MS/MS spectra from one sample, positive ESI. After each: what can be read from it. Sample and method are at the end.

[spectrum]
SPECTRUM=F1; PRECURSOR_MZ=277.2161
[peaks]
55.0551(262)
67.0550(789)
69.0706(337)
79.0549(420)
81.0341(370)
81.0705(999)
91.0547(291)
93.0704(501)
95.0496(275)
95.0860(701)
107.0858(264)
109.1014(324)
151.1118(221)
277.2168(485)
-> Tentatively the lipid FA 18:3;O (C18H30O3, [M+H-H2O]+). Collision energy 27.5.
Peak assignments: m/z 277.2168 C18H29O2+ precursor; m/z 151.1118 C10H15O+ (loss of C8H14O); m/z 109.1014 C8H13+ (loss of C10H16O2); m/z 107.0858 C8H11+ (loss of C10H18O2); m/z 95.0860 C7H11+ (loss of C11H18O2); m/z 95.0496 C6H7O+ (loss of C12H22O); m/z 93.0704 C7H9+ (loss of C11H20O2); m/z 91.0547 C7H7+ (loss of C11H22O2); m/z 81.0705 C6H9+ (loss of C12H20O2); m/z 81.0341 C5H5O+ (loss of C13H24O); m/z 79.0549 C6H7+ (loss of C12H22O2); m/z 69.0706 C5H9+; m/z 67.0550 C5H7+; m/z 55.0551 C4H7+

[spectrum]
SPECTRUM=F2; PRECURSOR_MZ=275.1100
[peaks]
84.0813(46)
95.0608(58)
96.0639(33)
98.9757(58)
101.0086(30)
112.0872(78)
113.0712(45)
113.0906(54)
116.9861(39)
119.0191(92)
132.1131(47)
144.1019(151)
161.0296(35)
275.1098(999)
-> Small ions: 144.1019 C7H14NO2+, 132.1131 C5H14N3O+, 113.0712 C5H9N2O+, 112.0872 C5H10N3+, 95.0608 C5H7N2+, 84.0813 C5H10N+. Commonly read as 84.0813 (lysine or pipecolate immonium), though other structures fit. Collision energy 27.5.

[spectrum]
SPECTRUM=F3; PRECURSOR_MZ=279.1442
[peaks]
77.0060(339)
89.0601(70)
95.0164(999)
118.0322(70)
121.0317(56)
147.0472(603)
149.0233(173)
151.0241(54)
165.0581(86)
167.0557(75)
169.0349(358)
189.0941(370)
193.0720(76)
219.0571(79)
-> Candidate ion formulas, none certain: C13H27O2S2+ (score 0.47, explains 71%). Small ions: 89.0601 C4H9O2+. Collision energy 27.5.

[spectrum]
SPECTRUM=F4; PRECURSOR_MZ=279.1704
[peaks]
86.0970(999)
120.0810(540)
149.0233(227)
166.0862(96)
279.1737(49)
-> Tentatively H-Leu-Phe-OH, CC(C)CC(N)C(=O)NC(Cc1ccccc1)C(=O)O or a related isomer (C15H22N2O3, [M+H]+). Likely class: Carboxylic acids and derivatives. Collision energy 27.5.
Ranked candidates for C15H22N2O3 [M+H]+: H-Leu-Phe-OH, CC(C)CC(N)C(=O)NC(Cc1ccccc1)C(=O)O, p=52%; H-Ile-Phe, CCC(C)C(N)C(=O)NC(Cc1ccccc1)C(=O)O, p=6%; none of these, p=42%
Peak assignments: m/z 279.1737 C15H23N2O3+ precursor; m/z 166.0862 C9H12NO2+ (loss of C6H11NO); m/z 149.0233 C8H5O3+ (loss of C7H18N2); m/z 120.0810 C8H10N+ (loss of C7H13NO3); m/z 86.0970 C5H12N+ (loss of C10H11NO3)

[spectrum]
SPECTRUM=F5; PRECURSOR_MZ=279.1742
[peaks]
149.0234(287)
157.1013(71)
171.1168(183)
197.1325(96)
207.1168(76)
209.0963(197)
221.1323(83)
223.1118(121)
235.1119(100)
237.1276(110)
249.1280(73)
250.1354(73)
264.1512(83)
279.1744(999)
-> Best ion formula, uncertain: C20H23O+. Collision energy 27.5.
Peak assignments: m/z 279.1744 C20H23O+ precursor; m/z 264.1512 C19H20O+•; m/z 250.1354 C18H18O+•; m/z 249.1280 C18H17O+ (loss of C2H6); m/z 237.1276 C17H17O+ (loss of C3H6); m/z 235.1119 C17H15O+ (loss of C3H8); m/z 223.1118 C16H15O+ (loss of C4H8); m/z 221.1323 C17H17+ (loss of C3H6O); m/z 209.0963 C15H13O+ (loss of C5H10); m/z 207.1168 C16H15+ (loss of C4H8O); m/z 197.1325 C15H17+ (loss of C5H6O); m/z 171.1168 C13H15+ (loss of C7H8O); m/z 157.1013 C12H13+ (loss of C8H10O)

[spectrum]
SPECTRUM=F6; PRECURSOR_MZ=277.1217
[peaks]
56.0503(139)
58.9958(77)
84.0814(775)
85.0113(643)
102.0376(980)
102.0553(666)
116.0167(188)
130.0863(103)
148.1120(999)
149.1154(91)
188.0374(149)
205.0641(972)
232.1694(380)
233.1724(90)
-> Best ion formula, uncertain: C11H21N2O4S+. Collision energy 27.5.
Peak assignments: m/z 205.0641 C7H13N2O3S+ (loss of C4H8O); m/z 188.0374 C7H10NO3S+ (loss of C4H11NO); m/z 148.1120 C10H14N+ (loss of CH7NO4S); m/z 130.0863 C6H12NO2+ (loss of C5H9NO2S); m/z 116.0167 C4H6NOS+ (loss of C7H15NO3); m/z 102.0553 C4H8NO2+ (loss of C7H13NO2S); m/z 102.0376 C4H8NS+ (loss of C7H13NO4); m/z 85.0113 C4H5S+ (loss of C7H16N2O4); m/z 84.0814 C5H10N+ (loss of C6H11NO4S); m/z 58.9958 C2H3S+; m/z 56.0503 C3H6N+

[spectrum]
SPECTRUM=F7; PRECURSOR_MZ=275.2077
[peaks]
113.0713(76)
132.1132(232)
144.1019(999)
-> Candidate ion formulas, none certain: C12H27N4O3+ (score 0.80, explains 80%). The first would be C12H26N4O3 as [M+H]+. Under C12H27N4O3+: assigned ions: 144.1019 C7H14NO2+, 132.1132 C5H14N3O+, 113.0713 C5H9N2O+. Collision energy 27.5.

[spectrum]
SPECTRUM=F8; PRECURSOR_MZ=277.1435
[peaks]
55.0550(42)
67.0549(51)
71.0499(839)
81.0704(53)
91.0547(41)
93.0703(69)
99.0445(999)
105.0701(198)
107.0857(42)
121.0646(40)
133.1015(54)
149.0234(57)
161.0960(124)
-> Ion C16H21O4+, likely [M+H]+ of C16H20O4; structure open. Collision energy 27.5.
Peak assignments: m/z 161.0960 C11H13O+ (loss of C5H8O3); m/z 149.0234 C8H5O3+ (loss of C8H16O); m/z 133.1015 C10H13+ (loss of C6H8O4); m/z 121.0646 C8H9O+ (loss of C8H12O3); m/z 107.0857 C8H11+ (loss of C8H10O4); m/z 105.0701 C8H9+ (loss of C8H12O4); m/z 99.0445 C5H7O2+ (loss of C11H14O2); m/z 93.0703 C7H9+ (loss of C9H12O4); m/z 91.0547 C7H7+ (loss of C9H14O4); m/z 81.0704 C6H9+ (loss of C10H12O4); m/z 71.0499 C4H7O+; m/z 67.0549 C5H7+; m/z 55.0550 C4H7+

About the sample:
Species named by the depositors: Leonurus japonicus
Instrument: Q Exactive
Dataset: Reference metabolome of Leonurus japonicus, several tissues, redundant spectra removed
